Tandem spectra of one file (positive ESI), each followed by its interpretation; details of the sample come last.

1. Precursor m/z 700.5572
57.0705 | 324 C4H9+ / 71.0861 | 289 C5H11+ / 73.0654 | 101 C4H9O+ / 74.0971 | 143 / 83.0860 | 53 C6H11+ / 85.1017 | 201 C6H13+ / 87.0446 | 97 C4H7O2+ / 89.0602 | 999 C4H9O2+ / 97.1015 | 59 C7H13+ / 117.0912 | 63 C6H13O2+ / 133.0860 | 390 C6H13O3+ / 177.1121 | 102 C8H17O4+
ID: Tentatively CCCCCCCCCCCCCCCCOCCOCCOCCOCCOCCOCCOCCOCCOCCOCCO or a related isomer (C36H74O11, [M+NH4]+). Confidence 0.51. Elutes at 11.3 min.
Possible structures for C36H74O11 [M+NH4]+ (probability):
- 0.51 CCCCCCCCCCCCCCCCOCCOCCOCCOCCOCCOCCOCCOCCOCCOCCO
- 0.49 something else

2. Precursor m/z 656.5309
57.0706 | 302 C4H9+ / 69.0706 | 43 C5H9+ / 71.0862 | 295 C5H11+ / 73.0655 | 79 C4H9O+ / 74.0971 | 50 / 83.0861 | 51 C6H11+ / 85.1017 | 202 C6H13+ / 87.0446 | 54 C4H7O2+ / 89.0602 | 999 / 97.1016 | 61 C7H13+ / 117.0913 | 43 C6H13O2+ / 133.0861 | 372 / 177.1121 | 93
ID: Likely CCCCCCCCCCCCCCCCOCCOCCOCCOCCOCCOCCOCCOCCOCCO or a close isomer (C34H70O10, [M+NH4]+). Class: Organooxygen compounds. Confidence 0.71. Elutes at 11.3 min.
Possible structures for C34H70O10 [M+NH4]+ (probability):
- 0.71 CCCCCCCCCCCCCCCCOCCOCCOCCOCCOCCOCCOCCOCCOCCO
- 0.29 something else

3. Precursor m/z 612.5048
57.0706 | 292 C4H9+ / 71.0862 | 291 C5H11+ / 73.0655 | 86 C4H9O+ / 83.0862 | 44 C6H11+ / 85.1018 | 204 C6H13+ / 87.0445 | 49 C4H7O2+ / 89.0602 | 999 / 97.1016 | 53 C7H13+ / 117.0914 | 41 C6H13O2+ / 133.0861 | 349 / 177.1124 | 80
ID: Tentatively CCCCCCCCCCCCOCCOCCOCCOCCOCCOCCOCCOCCOCCCC or a related isomer (C32H66O9, [M+NH4]+). Class: Organooxygen compounds. Confidence 0.65. Elutes at 11.3 min.
Possible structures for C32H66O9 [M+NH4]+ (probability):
- 0.65 CCCCCCCCCCCCOCCOCCOCCOCCOCCOCCOCCOCCOCCCC
- 0.04 CCCCCCCCCCCCCCCCOCCOCCOCCOCCOCCOCCOCCOCCO
- 0.31 something else

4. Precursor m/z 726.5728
55.0549 | 112 C4H7+ / 57.0706 | 142 C4H9+ / 67.0549 | 57 C5H7+ / 69.0705 | 245 C5H9+ / 71.0861 | 67 C5H11+ / 73.0653 | 85 C4H9O+ / 74.0970 | 62 / 81.0705 | 112 C6H9+ / 83.0861 | 249 C6H11+ / 85.1017 | 44 C6H13+ / 87.0445 | 95 C4H7O2+ / 89.0602 | 999 / 95.0860 | 114 C7H11+ / 97.1016 | 236 C7H13+ / 109.1015 | 72 C8H13+ / 111.1172 | 95 C8H15+ / 117.0911 | 46 C6H13O2+ / 133.0860 | 391 / 177.1122 | 93
ID: Tentatively CCCCCCCCC=CCCCCCCCCOCCOCCOCCOCCOCCOCCOCCOCCOCCOCCO or a related isomer (C38H76O11, [M+NH4]+). Class: Organooxygen compounds. Confidence 0.63. Elutes at 11.3 min.
Possible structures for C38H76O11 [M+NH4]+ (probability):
- 0.63 CCCCCCCCC=CCCCCCCCCOCCOCCOCCOCCOCCOCCOCCOCCOCCOCCO
- 0.37 something else

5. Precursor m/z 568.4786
57.0706 | 281 C4H9+ / 71.0861 | 301 C5H11+ / 73.0654 | 76 C4H9O+ / 83.0861 | 42 C6H11+ / 85.1017 | 195 C6H13+ / 87.0445 | 43 C4H7O2+ / 89.0602 | 999 / 97.1015 | 47 C7H13+ / 133.0860 | 401 / 177.1122 | 95
ID: Tentatively CCCCCCCCCCCCCCCCOCCOCCOCCOCCOCCOCCOCCO or a related isomer (C30H62O8, [M+NH4]+). Class: Organooxygen compounds. Confidence 0.66. Elutes at 11.3 min.
Possible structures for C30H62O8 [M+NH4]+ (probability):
- 0.66 CCCCCCCCCCCCCCCCOCCOCCOCCOCCOCCOCCOCCO
- 0.34 something else

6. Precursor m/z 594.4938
55.0549 | 99 C4H7+ / 57.0706 | 131 C4H9+ / 67.0549 | 61 C5H7+ / 69.0705 | 253 C5H9+ / 71.0862 | 85 C5H11+ / 73.0654 | 48 C4H9O+ / 81.0705 | 99 C6H9+ / 83.0861 | 235 C6H11+ / 85.1017 | 47 C6H13+ / 87.0446 | 46 C4H7O2+ / 89.0602 | 999 / 95.0860 | 104 C7H11+ / 97.1016 | 224 C7H13+ / 109.1015 | 65 C8H13+ / 111.1172 | 105 C8H15+ / 133.0860 | 427 / 177.1121 | 97
ID: Tentatively CCCCCCCCC=CCCCCCCCCOCCOCCOCCOCCOCCOCCOCCO or a related isomer (C32H64O8, [M+NH4]+). Confidence 0.61. Elutes at 11.4 min.
Possible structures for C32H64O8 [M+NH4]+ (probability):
- 0.61 CCCCCCCCC=CCCCCCCCCOCCOCCOCCOCCOCCOCCOCCO
- 0.39 something else

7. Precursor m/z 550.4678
55.0549 | 90 C4H7+ / 57.0705 | 135 C4H9+ / 67.0548 | 51 C5H7+ / 69.0705 | 239 C5H9+ / 71.0861 | 71 C5H11+ / 73.0654 | 40 C4H9O+ / 81.0704 | 92 C6H9+ / 83.0860 | 214 C6H11+ / 85.1017 | 45 C6H13+ / 89.0602 | 999 / 95.0860 | 87 C7H11+ / 97.1016 | 228 C7H13+ / 109.1015 | 60 C8H13+ / 111.1171 | 100 C8H15+ / 133.0860 | 387 / 177.1120 | 84
ID: Tentatively CCCCCCCCC=CCCCCCCCCOCCOCCOCCOCCOCCOCCO or a related isomer (C30H60O7, [M+NH4]+). Class: Organooxygen compounds. Confidence 0.63. Elutes at 11.4 min.
Possible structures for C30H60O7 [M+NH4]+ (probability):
- 0.63 CCCCCCCCC=CCCCCCCCCOCCOCCOCCOCCOCCOCCO
- 0.37 something else

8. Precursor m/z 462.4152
55.0549 | 100 C4H7+ / 57.0705 | 112 C4H9+ / 69.0705 | 233 C5H9+ / 71.0861 | 79 C5H11+ / 81.0704 | 61 C6H9+ / 83.0860 | 191 C6H11+ / 85.1015 | 46 C6H13+ / 89.0602 | 999 / 95.0859 | 68 C7H11+ / 97.1016 | 208 C7H13+ / 107.0707 | 47 C4H11O3+ / 109.1012 | 45 C8H13+ / 111.1171 | 92 C8H15+ / 133.0860 | 317 / 151.0967 | 58 C6H15O4+ / 177.1120 | 42 / 195.1228 | 147 C8H19O5+
ID: Tentatively 2-[2-[2-(2-octadec-9-enoxyethoxy)ethoxy]ethoxy]ethanol, CCCCCCCCC=CCCCCCCCCOCCOCCOCCOCCO or a related isomer (C26H52O5, [M+NH4]+). Confidence 0.63. Elutes at 11.4 min.
Possible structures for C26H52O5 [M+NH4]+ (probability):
- 0.63 2-[2-[2-(2-octadec-9-enoxyethoxy)ethoxy]ethoxy]ethanol, CCCCCCCCC=CCCCCCCCCOCCOCCOCCOCCO
- 0.37 something else

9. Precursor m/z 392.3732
57.0705 | 381 C4H9+ / 71.0861 | 348 C5H11+ / 74.0968 | 289 / 85.1016 | 192 C6H13+ / 89.0601 | 999 / 107.0701 | 82 C4H11O3+ / 109.0485 | 54 / 133.0862 | 137 / 151.0968 | 293 C6H15O4+ / 167.9932 | 171 / 186.9372 | 65 / 214.1595 | 56 / 274.9397 | 59 / 347.7353 | 62 / 377.3146 | 61
ID: Ion formula probably C22H50NO4+. Confidence 0.89. Elutes at 11.4 min.

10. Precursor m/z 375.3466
57.0705 | 296 C4H9+ / 69.0704 | 53 C5H9+ / 71.0861 | 346 C5H11+ / 83.0860 | 52 C6H11+ / 85.1019 | 200 C6H13+ / 89.0602 | 999 / 107.0705 | 47 C4H11O3+ / 133.0860 | 107 / 151.0966 | 106 C6H15O4+
ID: Tentatively 1-[2-[2-(2-butoxyethoxy)ethoxy]ethoxy]dodecane, CCCCCCCCCCCCOCCOCCOCCOCCCC or a related isomer (C22H46O4, [M+H]+). Confidence 0.62. Elutes at 11.4 min.
Possible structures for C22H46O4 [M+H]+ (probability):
- 0.62 1-[2-[2-(2-butoxyethoxy)ethoxy]ethoxy]dodecane, CCCCCCCCCCCCOCCOCCOCCOCCCC
- 0.09 2-[2-(2-hexadecoxyethoxy)ethoxy]ethanol, CCCCCCCCCCCCCCCCOCCOCCOCCO
- 0.29 something else

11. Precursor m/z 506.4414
55.0549 | 77 C4H7+ / 57.0705 | 107 C4H9+ / 69.0705 | 215 C5H9+ / 71.0862 | 80 C5H11+ / 81.0704 | 72 C6H9+ / 83.0861 | 217 C6H11+ / 89.0602 | 999 / 95.0860 | 84 C7H11+ / 97.1016 | 210 C7H13+ / 109.1014 | 48 C8H13+ / 111.1171 | 98 C8H15+ / 133.0860 | 357 / 177.1118 | 55 / 239.1487 | 58 / 260.1058 | 46 / 442.1558 | 84 / 460.1674 | 97
ID: Tentatively CCCCCCCCC=CCCCCCCCCOCCOCCOCCOCCOCCO or a related isomer (C28H56O6, [M+NH4]+). Class: Organooxygen compounds. Confidence 0.59. Elutes at 11.4 min.
Possible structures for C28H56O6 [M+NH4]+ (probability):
- 0.59 CCCCCCCCC=CCCCCCCCCOCCOCCOCCOCCOCCO
- 0.41 something else

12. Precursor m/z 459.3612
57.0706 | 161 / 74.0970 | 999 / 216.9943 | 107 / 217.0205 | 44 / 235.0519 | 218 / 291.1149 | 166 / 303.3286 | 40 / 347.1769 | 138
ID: By mass alone: 74.0970 C4H12N+, 57.0706 C4H9+. Ranked ion formulas (unconfirmed): C25H51N2O3S+ (score 0.08, explains 44%). Elutes at 11.4 min.

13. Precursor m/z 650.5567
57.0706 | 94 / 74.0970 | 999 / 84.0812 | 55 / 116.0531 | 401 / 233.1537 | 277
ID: By mass alone: 84.0812 C5H10N+, 74.0970 C4H12N+. Elutes at 11.5 min.

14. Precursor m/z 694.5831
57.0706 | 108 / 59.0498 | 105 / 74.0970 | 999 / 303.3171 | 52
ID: Ranked ion formulas (unconfirmed): C38H80NO9+ (score 0.81, explains 90%). If C38H80NO9+: fragments: 74.0970 C4H12N+, 59.0498 C3H7O+, 57.0706 C4H9+. Elutes at 11.5 min.

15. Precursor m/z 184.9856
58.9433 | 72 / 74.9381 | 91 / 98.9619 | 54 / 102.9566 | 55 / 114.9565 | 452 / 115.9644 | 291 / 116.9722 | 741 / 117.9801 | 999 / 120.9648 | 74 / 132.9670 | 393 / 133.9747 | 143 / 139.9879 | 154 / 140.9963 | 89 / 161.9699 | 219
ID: Reads as inorganic or metal-containing ion. Confidence 0.80. Elutes at 11.5 min.

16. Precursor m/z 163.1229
54.0346 | 294 C3H4N+ (loss of C7H11N) / 81.0453 | 295 C4H5N2+ (loss of C6H10) / 82.0529 | 34 / 95.0607 | 58 C5H7N2+ (loss of C5H8) / 122.0716 | 429 / 123.0793 | 31 / 133.0762 | 43 C8H9N2+ (loss of C2H6) / 136.0869 | 169 / 140.0821 | 35 / 147.0918 | 30 C9H11N2+ (loss of CH4) / 148.0992 | 19 / 163.1229 | 999 C10H15N2+ (precursor)
ID: Ion formula probably C10H15N2+. Confidence 0.51. Elutes at 11.5 min.

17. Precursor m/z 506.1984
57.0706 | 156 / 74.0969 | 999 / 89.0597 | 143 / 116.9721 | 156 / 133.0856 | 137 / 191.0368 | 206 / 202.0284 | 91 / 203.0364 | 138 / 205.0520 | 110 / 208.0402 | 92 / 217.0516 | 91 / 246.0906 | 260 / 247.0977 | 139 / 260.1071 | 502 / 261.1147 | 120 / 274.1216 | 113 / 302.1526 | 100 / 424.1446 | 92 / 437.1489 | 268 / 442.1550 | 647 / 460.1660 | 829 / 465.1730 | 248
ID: By mass alone: 89.0597 C4H9O2+, 74.0969 C4H12N+. Elutes at 11.6 min.

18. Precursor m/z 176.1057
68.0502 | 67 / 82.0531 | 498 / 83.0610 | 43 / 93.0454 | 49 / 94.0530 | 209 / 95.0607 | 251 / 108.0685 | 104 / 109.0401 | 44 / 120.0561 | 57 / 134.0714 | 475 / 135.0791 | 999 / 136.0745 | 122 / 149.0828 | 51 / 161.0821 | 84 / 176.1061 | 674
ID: By mass alone: 149.0828 C7H9N4+, 134.0714 C7H8N3+, 120.0561 C6H6N3+, 68.0502 C4H6N+. Elutes at 11.6 min.

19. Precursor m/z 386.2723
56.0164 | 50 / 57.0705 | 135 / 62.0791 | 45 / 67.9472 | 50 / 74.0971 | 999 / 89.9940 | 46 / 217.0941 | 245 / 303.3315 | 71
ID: Ranked ion formulas (unconfirmed): C21H40NO3S+ (score 0.59, explains 46%). The first would be C21H39NO3S as [M+H]+. If C21H40NO3S+: fragment formulas: 74.0971 C4H12N+, 57.0705 C4H9+. Elutes at 11.6 min.

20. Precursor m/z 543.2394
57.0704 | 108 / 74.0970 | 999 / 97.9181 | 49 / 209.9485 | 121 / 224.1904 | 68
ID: By mass alone: 74.0970 C4H12N+, 57.0704 C4H9+. Elutes at 11.6 min.

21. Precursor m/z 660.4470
57.0706 | 118 C4H9+ / 74.0970 | 999 C4H12N+ / 216.9453 | 124
ID: Ion formula probably C38H62NO8+. Confidence 0.54. Elutes at 11.6 min.

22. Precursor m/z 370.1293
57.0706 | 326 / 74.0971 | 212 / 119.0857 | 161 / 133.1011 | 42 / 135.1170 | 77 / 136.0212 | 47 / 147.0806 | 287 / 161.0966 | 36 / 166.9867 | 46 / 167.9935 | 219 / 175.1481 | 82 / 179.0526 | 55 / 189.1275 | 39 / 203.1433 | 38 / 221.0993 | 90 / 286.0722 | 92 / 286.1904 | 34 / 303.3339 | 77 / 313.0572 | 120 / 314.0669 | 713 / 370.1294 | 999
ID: Mass differences fit C4H8 to 314.0669. By mass alone: 147.0806 C10H11O+, 135.1170 C10H15+, 119.0857 C9H11+, 74.0971 C4H12N+. Elutes at 11.7 min.

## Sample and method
Acquired on: Q Exactive HF
Preparation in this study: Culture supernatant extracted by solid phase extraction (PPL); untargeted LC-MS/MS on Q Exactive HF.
Run details: material: culture supernatant; extract: solid phase extraction (PPL)
Study: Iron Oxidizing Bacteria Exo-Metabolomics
